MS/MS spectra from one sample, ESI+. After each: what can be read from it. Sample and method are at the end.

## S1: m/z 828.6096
**strong** 828.6091 [C46H87NO9P+ (precursor)]
**medium** 184.0732 [C5H15NO4P+], 770.6025 [C44H85NO7P+ (C2H2O2 lost)]
**weak** 810.6024 [C46H85NO8P+ (H2O lost)], 811.6012
Annotation: Tentatively the lipid PC 38:3;O (C46H86NO9P, [M+H]+). (p = 0.66). Retention time: 6.9 min.

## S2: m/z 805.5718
**strong** 805.5703 [C42H82N2O10P+ (precursor)]
**weak** 184.0725 [C5H15NO4P+], 185.0789, 502.3300 [C26H49NO6P+], 504.3409, 506.3602 [C26H53NO6P+], 507.3579 [C25H52N2O6P+], 603.5306, 663.4391 [C33H64N2O9P+ (C9H18O lost)], 746.4943 [C39H73NO10P+ (C3H9N lost)], 746.5305 [C40H77NO9P+ (C2H5NO lost)], 765.4552, 765.4849, 784.5937, 786.5937, 787.5884, 787.6107, 789.6085
Annotation: Ion formula probably C42H82N2O10P+. This ion alone may not settle the call. (p = 0.62). Retention time: 7.0 min.

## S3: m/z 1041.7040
**strong** 1006.6637 [C52H96NO17+ (H2O + NH3 lost)], 1024.6736 [C52H98NO18+ (NH3 lost)]
**medium** 520.5055
**weak** 264.2714, 538.5256, 844.6187 [C46H86NO12+ (C6H15NO6 lost)], 862.6003 [C49H84NO11+ (C3H17NO7 lost)]
Annotation: C52H101N2O18+; most likely C52H97NO18 as [M+NH4]+. No structure assigned. Class: Sphingolipids. (p = 0.97). Retention time: 5.8 min.
Candidates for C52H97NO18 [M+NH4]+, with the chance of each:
- CCCCCCCCCCCCCC=CC(O)C(COC1OC(CO)C(OC2OC(CO)C(OC3OC(CO)C(O)C(O)C3O)C(O)C2O)C(O)C1O)NC(=O)CCCCCCCCCCCCCCC (30%)
- iGb3Cer d18:0/16:1, CCCCCCCCCC=CCCCCC(=O)NC(COC1OC(CO)C(OC2OC(CO)C(O)C(OC3OC(CO)C(O)C(O)C3O)C2O)C(O)C1O)C(O)CCCCCCCCCCCCCCC (9%)
- CCCCCCCCCCCCCC=CC(O)C(COC1OC(COC2OC(COC3OC(CO)C(O)C(O)C3O)C(O)C(O)C2O)C(O)C(O)C1O)NC(=O)CCCCCCCCCCCCCCC (6%)
- CCCCCCCCCCC=CCCCCCCCCCCCC(=O)NC(COC1OC(CO)C(OC2OC(CO)C(OC3OC(CO)C(O)C(O)C3O)C(O)C2O)C(O)C1O)C(O)CCCCCCC (3%)
- something else (52%)

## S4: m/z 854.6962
**strong** 796.6171 [C46H87NO7P+ (C4H10 lost)]
**weak** 184.0737 [C5H15NO4P+]
Annotation: Ion formula probably C50H97NO7P+. This ion alone may not settle the call. (p = 0.61). Retention time: 7.3 min.

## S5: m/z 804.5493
**strong** 804.5491 [C44H80NNaO8P+ (precursor)]
**medium** 745.4761 [C41H71NaO8P+ (C3H9N lost)]
**weak** 146.9829 [C2H5NaO4P+], 184.0741, 599.5024, 621.4843, 746.5571
Annotation: C44H80NNaO8P+; most likely C44H80NO8P as [M+Na]+. No structure assigned. Class: Glycerophospholipids. (p = 0.74). Retention time: 6.1 min.

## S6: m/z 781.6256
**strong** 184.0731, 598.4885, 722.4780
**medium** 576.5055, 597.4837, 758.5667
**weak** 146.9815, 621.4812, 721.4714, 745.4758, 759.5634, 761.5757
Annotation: Ion formula C45H86N2O6P+; adduct and structure open. A better scan would help confirm this. Retention time: 6.4 min.

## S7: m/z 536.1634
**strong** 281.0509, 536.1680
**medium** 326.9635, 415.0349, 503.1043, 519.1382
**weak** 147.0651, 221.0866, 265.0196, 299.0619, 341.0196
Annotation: Likely siloxane background ion. (p = 0.95). Retention time: 7.0 min.

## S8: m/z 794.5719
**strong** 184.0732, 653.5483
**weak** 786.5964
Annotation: Ion formula probably C45H81NO8P+. Retention time: 7.1 min.

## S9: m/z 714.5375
**strong** 337.2722 [C21H37O3+], 714.5406 [C40H77NO7P+ (precursor)]
**medium** 378.2762 [C19H41NO4P+], 573.5225 [C38H69O3+ (C2H8NO4P lost)]
**weak** 280.2999 [C19H38N+], 441.3210, 460.2794, 551.5014 [C35H67O4+ (C5H10NO3P lost)]
Annotation: Ion formula probably C40H77NO7P+. Retention time: 7.1 min.

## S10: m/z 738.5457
**strong** 597.4877, 738.5521 [C40H77NNaO9+ (precursor)]
**medium** 184.0733, 549.4909
**weak** 313.2791, 328.2628, 478.3262, 542.4817 [C32H64NO5+ (C8H13NaO4 lost)], 568.5147, 666.4786, 679.4686, 692.5078 [C38H71NNaO8+ (C2H6O lost)], 725.5494, 725.5792, 732.5511
Annotation: Probably HexCer 34:1;O3, C40H77NO9, as [M+Na]+. This ion alone may not settle the call. (p = 0.75). Retention time: 6.1 min.

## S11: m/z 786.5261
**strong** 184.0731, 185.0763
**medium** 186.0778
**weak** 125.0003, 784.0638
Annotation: Ion formula probably C40H78NNaO10P+. This ion alone may not settle the call. (p = 0.66). Retention time: 6.6 min.

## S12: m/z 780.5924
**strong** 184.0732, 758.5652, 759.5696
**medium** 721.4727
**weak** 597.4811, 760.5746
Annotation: Ion formula probably C42H84N3NaO6P+. This ion alone may not settle the call. Retention time: 6.6 min.

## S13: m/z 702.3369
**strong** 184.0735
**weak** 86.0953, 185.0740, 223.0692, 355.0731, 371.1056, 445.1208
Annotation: Ranked ion formulas (unconfirmed): C40H46F2N3O6+, score 0.84. The first would be C40H45F2N3O6 as [M+H]+. If C40H46F2N3O6+: peaks explained: 223.0692 C11H9F2N2O+, 184.0735 C4H11FN3O4+. Retention time: 5.9 min.

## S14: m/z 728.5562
**strong** 337.2739 [C21H37O3+], 728.5561 [C41H79NO7P+ (precursor)]
**medium** 392.2926, 587.5392 [C39H71O3+ (C2H8NO4P lost)]
**weak** 294.3159 [C20H40N+], 307.2995 [C21H39O+], 339.2892 [C21H39O3+], 460.2815 [C23H43NO6P+], 710.5473 [C41H77NO6P+ (H2O lost)]
Annotation: Tentatively the lipid PE O-36:3 (C41H78NO7P, [M+H]+). (p = 0.52). Retention time: 7.4 min.

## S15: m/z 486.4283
**strong** 165.0916 [C10H13O2+], 486.4275 [C32H56NO2+ (precursor)]
**medium** 429.3678
Annotation: Ion formula probably C32H56NO2+. A better scan would help confirm this. (p = 0.85). Retention time: 7.7 min.

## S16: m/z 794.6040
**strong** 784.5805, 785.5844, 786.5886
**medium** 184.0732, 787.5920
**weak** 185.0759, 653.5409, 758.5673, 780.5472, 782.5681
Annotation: Ion formula probably C46H85NO7P+. Much of the strong signal is not assigned to this ion. Retention time: 6.5 min.

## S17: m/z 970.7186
**strong** 628.6002, 952.7025, 970.7128 [C54H100NO13+ (precursor)]
**medium** 646.6106 [C42H80NO3+]
**weak** 262.2521 [C18H32N+], 264.2713, 610.5890, 790.6448 [C44H88NO10+ (C10H12O3 lost)]
Annotation: Ion formula C54H100NO13+; adduct and structure open. Class: Sphingolipids. (p = 0.99). Retention time: 7.4 min.

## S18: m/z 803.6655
**strong** 803.6606 [C45H92N2O7P+ (precursor)]
**medium** 184.0734 [C5H15NO4P+], 786.5979
**weak** 745.6228 [C42H86N2O6P+ (C3H6O lost)], 785.6534 [C45H90N2O6P+ (H2O lost)], 787.6094
Annotation: C45H92N2O7P+; most likely C45H91N2O7P as [M+H]+. No structure assigned. (p = 0.74). Retention time: 7.0 min.

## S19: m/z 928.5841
**strong** 651.5322
**medium** 928.5847 [C49H87NO13P+ (precursor)]
**weak** 911.5620 [C49H84O13P+ (NH3 lost)]
Annotation: Tentatively the lipid PI 40:6 (C49H83O13P, [M+NH4]+). (p = 0.58). Retention time: 5.8 min.

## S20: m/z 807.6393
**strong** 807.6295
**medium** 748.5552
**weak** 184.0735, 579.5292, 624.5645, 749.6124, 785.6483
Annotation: Ion formula C45H89N2NaO6P+; adduct and structure open. Retention time: 7.3 min.

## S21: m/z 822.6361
**strong** 822.6315 [C48H89NO7P+ (precursor)]
**medium** 184.0734 [C5H15NO4P+], 764.6044 [C46H85O6P+•]
**weak** 185.0760, 763.5986 [C46H84O6P+ (C2H5NO lost)]
Annotation: Probably PC O-40:5, C48H88NO7P, as [M+H]+. (p = 0.78). Retention time: 7.3 min.

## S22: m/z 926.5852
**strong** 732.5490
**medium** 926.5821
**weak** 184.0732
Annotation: Ion formula probably C51H86NNaO10P+. This ion alone may not settle the call. (p = 0.65). Retention time: 6.3 min.

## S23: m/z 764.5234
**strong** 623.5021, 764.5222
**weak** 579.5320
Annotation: Ion formula C43H75NO8P+; adduct and structure open. Retention time: 6.4 min.

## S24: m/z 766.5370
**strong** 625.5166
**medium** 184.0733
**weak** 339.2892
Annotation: Ion formula C43H77NO8P+; adduct and structure open. Retention time: 6.6 min.

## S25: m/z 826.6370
**strong** 768.5883 [C44H83NO7P+ (C3H6O lost)]
**weak** 184.0735 [C5H15NO4P+], 826.6414 [C47H89NO8P+ (precursor)]
Annotation: Ion formula probably C47H89NO8P+. Retention time: 6.7 min.

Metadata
Organism: Homo sapiens
Run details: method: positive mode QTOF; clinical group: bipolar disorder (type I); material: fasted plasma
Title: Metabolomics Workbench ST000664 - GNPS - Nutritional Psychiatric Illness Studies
